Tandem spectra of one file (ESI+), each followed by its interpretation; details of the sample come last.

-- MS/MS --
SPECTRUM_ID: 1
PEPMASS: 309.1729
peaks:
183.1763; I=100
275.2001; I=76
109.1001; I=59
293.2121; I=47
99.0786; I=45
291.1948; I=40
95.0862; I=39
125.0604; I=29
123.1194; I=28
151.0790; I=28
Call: Ion formula probably C14H29O5S+. Some main peaks are unassigned, so the spectrum may be mixed. Retention 5.1 min.

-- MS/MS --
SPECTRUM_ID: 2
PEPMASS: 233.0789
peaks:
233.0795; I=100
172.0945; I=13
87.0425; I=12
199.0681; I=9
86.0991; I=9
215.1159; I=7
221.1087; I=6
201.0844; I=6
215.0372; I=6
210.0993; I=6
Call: Ion formula probably C11H14NaO4+. Another ion of the same compound would help confirm this. Retention 4.5 min.

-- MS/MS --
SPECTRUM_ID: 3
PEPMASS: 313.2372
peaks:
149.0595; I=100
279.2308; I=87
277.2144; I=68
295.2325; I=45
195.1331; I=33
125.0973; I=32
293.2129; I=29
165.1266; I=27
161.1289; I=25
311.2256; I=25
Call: Ion formula probably C18H33O4+. Some main peaks are unassigned, so the spectrum may be mixed. Retention 5.2 min.

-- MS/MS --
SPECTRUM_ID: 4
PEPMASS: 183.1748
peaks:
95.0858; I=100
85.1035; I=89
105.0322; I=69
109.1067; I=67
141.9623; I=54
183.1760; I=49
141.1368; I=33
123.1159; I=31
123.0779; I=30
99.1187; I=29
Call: Likely formula C12H22O ([M+H]+, ion C12H23O+). Some main peaks are unassigned, so the spectrum may be mixed. Retention 5.1 min.

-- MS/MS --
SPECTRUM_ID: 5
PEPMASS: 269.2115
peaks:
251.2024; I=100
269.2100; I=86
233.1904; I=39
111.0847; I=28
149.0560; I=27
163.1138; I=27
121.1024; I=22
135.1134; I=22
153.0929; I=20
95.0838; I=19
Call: Ion formula probably C16H29O3+. Some main peaks are unassigned, so the spectrum may be mixed. Retention 4.7 min.

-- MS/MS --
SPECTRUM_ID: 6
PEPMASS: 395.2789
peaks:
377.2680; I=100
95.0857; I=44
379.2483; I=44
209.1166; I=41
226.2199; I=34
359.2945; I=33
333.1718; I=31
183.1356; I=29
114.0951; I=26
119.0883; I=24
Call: Ion formula probably C23H39O5+. Some main peaks are unassigned, so the spectrum may be mixed. Retention 4.7 min.

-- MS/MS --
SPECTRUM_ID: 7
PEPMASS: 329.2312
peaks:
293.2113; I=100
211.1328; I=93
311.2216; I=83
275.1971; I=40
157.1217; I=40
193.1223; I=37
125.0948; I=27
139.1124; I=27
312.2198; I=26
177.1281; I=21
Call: Likely formula C18H32O5 ([M+H]+, ion C18H33O5+). (p = 0.81). Retention 4.5 min.
Fragment ions: 125.0948 = C8H13O+ | 139.1124 = C9H15O+ | 157.1217 = C9H17O2+ | 177.1281 = C12H17O+ | 211.1328 = C12H19O3+ | 293.2113 = C18H29O3+ | 311.2216 = C18H31O4+

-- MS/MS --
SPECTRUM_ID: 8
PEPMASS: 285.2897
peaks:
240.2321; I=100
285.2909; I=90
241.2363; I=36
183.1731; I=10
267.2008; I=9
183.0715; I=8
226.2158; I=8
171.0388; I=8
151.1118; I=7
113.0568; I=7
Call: Likely formula C17H36N2O ([M+H]+, ion C17H37N2O+). This scan alone may not settle the call. (p = 0.76). Retention 5.0 min.
Ranked candidates for C17H36N2O [M+H]+: N-[3-(Dimethylamino)propyl]dodecanamide, CCCCCCCCCCCC(=O)NCCCN(C)C, p=0.10 | N-[2-(dimethylamino)ethyl]tridecanamide, CCCCCCCCCCCCC(=O)NCCN(C)C, p=0.09 | N-[3-(ethylamino)propyl]dodecanamide, CCCCCCCCCCCC(=O)NCCCNCC, p=0.06 | none of these, p=0.75
Fragment ions: 151.1118 = C10H15O+ | 183.1731 = C12H23O+ | 226.2158 = C14H28NO+ | 240.2321 = C15H30NO+ | 285.2909 = precursor

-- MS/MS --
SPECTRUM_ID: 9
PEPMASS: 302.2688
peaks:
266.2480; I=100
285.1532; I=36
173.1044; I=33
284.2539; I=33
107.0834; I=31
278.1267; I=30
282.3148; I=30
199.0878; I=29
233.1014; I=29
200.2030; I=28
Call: Ion formula probably C17H36NO3+. Some main peaks are unassigned, so the spectrum may be mixed. Retention 4.9 min.

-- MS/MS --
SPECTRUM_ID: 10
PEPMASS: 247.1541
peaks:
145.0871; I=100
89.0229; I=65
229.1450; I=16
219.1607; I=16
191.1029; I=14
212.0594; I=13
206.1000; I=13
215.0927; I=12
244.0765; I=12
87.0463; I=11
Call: Ion formula probably C12H23O5+. (p = 0.86). Retention 4.9 min.
Ranked candidates for C12H22O5 [M+H]+: butyl 2-(2-butoxy-2-oxoethoxy)acetate, CCCCOC(=O)COCC(=O)OCCCC, p=0.15 | dibutyl (s)-malate, CCCCOC(=O)CC(O)C(=O)OCCCC, p=0.03 | none of these, p=0.82
Fragment ions: 89.0229 = C3H5O3+ | 145.0871 = C7H13O3+ | 219.1607 = C11H23O4+ | 229.1450 = C12H21O4+

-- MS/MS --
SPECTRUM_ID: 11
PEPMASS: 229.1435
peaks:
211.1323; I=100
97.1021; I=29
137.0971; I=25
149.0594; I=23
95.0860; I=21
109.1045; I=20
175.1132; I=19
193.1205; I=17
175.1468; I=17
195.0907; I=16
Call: Ion formula probably C12H21O4+. Retention 4.5 min.

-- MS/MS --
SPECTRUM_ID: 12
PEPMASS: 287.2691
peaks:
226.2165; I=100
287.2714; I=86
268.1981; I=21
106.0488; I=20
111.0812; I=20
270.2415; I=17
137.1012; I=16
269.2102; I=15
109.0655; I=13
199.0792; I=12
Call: Ion formula probably C16H35N2O2+. Retention 4.9 min.

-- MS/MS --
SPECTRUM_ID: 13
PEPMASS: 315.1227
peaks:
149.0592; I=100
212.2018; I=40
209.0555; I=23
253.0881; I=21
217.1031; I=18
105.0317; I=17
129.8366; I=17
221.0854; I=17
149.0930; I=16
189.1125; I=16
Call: Ion formula probably C18H19O5+. This scan alone may not settle the call. Some main peaks are unassigned, so the spectrum may be mixed. Retention 4.4 min.

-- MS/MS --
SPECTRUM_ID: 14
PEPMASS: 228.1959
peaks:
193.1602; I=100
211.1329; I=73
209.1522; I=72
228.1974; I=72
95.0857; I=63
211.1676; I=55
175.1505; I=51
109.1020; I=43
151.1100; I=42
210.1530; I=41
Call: Likely formula C13H25NO2 ([M+H]+, ion C13H26NO2+). Some main peaks are unassigned, so the spectrum may be mixed. Retention 4.5 min.

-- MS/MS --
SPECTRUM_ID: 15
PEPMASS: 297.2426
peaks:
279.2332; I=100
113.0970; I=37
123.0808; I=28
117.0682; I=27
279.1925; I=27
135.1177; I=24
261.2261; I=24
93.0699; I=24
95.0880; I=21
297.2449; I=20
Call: The ion is C18H33O3+. Some main peaks are unassigned, so the spectrum may be mixed. Retention 4.9 min.

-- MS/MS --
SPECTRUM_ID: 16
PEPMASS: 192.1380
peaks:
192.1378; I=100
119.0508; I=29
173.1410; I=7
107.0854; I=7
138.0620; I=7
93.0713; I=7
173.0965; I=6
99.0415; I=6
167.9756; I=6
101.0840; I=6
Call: Likely formula C12H17NO ([M+H]+, ion C12H18NO+). Retention 4.6 min.

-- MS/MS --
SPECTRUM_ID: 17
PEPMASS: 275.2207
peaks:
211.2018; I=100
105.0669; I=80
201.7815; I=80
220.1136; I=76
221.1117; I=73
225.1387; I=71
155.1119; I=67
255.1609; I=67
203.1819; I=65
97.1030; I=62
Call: Ion formula probably C15H31O4+. This scan alone may not settle the call. Some main peaks are unassigned, so the spectrum may be mixed. Retention 5.0 min.

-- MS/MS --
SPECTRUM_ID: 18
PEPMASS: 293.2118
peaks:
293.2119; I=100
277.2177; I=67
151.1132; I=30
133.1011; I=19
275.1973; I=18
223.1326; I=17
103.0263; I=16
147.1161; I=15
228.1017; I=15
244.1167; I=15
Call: The ion is C18H29O3+. Retention 4.5 min.

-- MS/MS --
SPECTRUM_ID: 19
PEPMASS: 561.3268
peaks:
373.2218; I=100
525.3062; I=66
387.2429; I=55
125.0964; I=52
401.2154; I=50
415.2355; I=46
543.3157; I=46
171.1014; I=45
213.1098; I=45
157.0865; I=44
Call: Ion formula probably C28H49O11+. Retention 5.1 min.
Fragment ions: 125.0964 = C8H13O+ | 157.0865 = C8H13O3+ | 171.1014 = C9H15O3+ | 373.2218 = C19H33O7+ | 401.2154 = C20H33O8+ | 415.2355 = C21H35O8+ | 525.3062 = C28H45O9+ | 543.3157 = C28H47O10+

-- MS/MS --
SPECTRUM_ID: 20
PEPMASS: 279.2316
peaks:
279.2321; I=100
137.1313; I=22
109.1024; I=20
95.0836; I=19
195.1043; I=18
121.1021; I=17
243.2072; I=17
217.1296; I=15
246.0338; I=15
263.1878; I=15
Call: Ion formula probably C18H31O2+. Some main peaks are unassigned, so the spectrum may be mixed. Retention 4.9 min.

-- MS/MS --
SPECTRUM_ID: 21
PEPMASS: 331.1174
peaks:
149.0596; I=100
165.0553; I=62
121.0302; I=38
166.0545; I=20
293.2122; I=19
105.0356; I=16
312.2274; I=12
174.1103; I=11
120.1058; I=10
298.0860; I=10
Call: Ion formula probably C18H19O6+. (p = 0.71). Retention 4.7 min.
Fragment ions: 149.0596 = C9H9O2+ | 165.0553 = C9H9O3+

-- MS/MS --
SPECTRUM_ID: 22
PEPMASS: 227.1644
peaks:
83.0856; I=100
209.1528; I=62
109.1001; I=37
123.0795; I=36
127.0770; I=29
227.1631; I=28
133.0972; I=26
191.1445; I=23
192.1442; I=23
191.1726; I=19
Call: The ion is C13H23O3+. Retention 5.2 min.

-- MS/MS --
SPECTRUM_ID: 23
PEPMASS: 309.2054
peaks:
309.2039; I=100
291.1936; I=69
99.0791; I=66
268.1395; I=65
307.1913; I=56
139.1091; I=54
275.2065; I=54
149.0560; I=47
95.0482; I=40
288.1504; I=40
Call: Ion formula probably C18H29O4+. This scan alone may not settle the call. Some main peaks are unassigned, so the spectrum may be mixed. Retention 4.4 min.

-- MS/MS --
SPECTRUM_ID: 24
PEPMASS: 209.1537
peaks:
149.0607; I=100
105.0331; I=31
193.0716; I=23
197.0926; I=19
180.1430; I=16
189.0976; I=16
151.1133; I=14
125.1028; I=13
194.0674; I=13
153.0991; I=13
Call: Ion formula probably C13H21O2+. Some main peaks are unassigned, so the spectrum may be mixed. Retention 4.4 min.

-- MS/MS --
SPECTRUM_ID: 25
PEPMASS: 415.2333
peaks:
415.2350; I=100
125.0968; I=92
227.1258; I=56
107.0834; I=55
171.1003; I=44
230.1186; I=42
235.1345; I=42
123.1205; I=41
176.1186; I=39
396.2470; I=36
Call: The ion is C21H35O8+. Possibly formed in the source. Some main peaks are unassigned, so the spectrum may be mixed. Retention 4.4 min.

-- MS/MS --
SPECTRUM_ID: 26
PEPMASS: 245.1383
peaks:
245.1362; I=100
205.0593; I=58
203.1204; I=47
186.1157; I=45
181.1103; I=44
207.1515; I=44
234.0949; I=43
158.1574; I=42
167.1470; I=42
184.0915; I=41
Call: Ion formula probably C12H21O5+. Possibly formed in the source. Some main peaks are unassigned, so the spectrum may be mixed. Retention 4.4 min.

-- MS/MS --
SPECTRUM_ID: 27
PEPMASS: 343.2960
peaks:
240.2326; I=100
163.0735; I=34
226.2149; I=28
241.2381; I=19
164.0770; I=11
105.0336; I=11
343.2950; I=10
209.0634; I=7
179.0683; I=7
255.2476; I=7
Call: Ion formula probably C19H39N2O3+. (p = 0.90). Retention 5.0 min.
Fragment ions: 105.0336 = C7H5O+ | 226.2149 = C14H28NO+ | 240.2326 = C15H30NO+ | 343.2950 = precursor

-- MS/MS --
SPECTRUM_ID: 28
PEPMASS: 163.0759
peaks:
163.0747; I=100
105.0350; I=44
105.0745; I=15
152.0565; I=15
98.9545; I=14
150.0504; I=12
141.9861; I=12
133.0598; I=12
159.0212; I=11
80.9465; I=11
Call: Ion formula probably C10H11O2+. Possibly formed in the source. Retention 4.6 min.

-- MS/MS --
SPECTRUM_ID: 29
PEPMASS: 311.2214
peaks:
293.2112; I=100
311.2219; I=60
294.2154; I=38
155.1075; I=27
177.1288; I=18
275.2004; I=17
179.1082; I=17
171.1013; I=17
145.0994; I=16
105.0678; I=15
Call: Ion formula probably C18H31O4+. (p = 0.79). Retention 4.5 min.
Fragment ions: 155.1075 = C9H15O2+ | 171.1013 = C9H15O3+ | 177.1288 = C12H17O+ | 179.1082 = C11H15O2+ | 275.2004 = C18H27O2+ | 293.2112 = C18H29O3+ | 311.2219 = precursor

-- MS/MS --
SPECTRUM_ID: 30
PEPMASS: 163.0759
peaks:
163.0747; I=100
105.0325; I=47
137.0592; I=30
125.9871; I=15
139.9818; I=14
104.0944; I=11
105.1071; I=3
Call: Ion formula probably C10H11O2+. (p = 0.73). Retention 5.2 min.
Ranked candidates for C10H10O2 [M+H]+: [6-(2-methoxyethenyl)cyclohexa-2,4-dien-1-ylidene]methanone, COC=CC1C=CC=CC1=C=O, p=0.23 | Benzoylacetone, CC(=O)CC(=O)c1ccccc1, p=0.14 | Allyl benzoate, C=CCOC(=O)c1ccccc1, p=0.11 | none of these, p=0.52
Fragment ions: 105.0325 = C7H5O+ | 137.0592 = C8H9O2+ | 163.0747 = precursor

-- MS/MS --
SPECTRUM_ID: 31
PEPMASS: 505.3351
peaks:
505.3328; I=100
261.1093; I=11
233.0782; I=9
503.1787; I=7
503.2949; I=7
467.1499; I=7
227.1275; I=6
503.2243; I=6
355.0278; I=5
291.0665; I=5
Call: Ion formula probably C24H50NaO9+. Another ion of the same compound would help confirm this. Retention 4.5 min.

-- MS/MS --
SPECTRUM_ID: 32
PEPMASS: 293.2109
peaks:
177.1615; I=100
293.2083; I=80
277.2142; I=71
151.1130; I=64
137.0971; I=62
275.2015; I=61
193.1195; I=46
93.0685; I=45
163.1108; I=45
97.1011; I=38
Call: Ion formula probably C18H29O3+. Retention 5.1 min.

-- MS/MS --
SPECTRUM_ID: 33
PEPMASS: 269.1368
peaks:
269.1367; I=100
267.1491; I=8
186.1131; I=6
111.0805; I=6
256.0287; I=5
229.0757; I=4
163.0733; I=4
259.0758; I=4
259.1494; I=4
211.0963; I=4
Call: Ion formula probably C12H22NaO5+. Another ion of the same compound would help confirm this. Retention 5.0 min.

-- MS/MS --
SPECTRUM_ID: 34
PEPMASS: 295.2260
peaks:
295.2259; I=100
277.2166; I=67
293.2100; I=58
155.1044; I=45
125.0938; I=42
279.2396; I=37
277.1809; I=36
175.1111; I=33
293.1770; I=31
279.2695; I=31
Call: Ion formula probably C18H31O3+. This scan alone may not settle the call. Some main peaks are unassigned, so the spectrum may be mixed. Retention 4.6 min.

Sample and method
Source: Homo sapiens
Mass spectrometer: maXis (Bruker Daltonics maXis series)
Preparation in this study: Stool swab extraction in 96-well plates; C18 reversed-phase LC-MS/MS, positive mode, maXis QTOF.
Run details: material: human stool
Title: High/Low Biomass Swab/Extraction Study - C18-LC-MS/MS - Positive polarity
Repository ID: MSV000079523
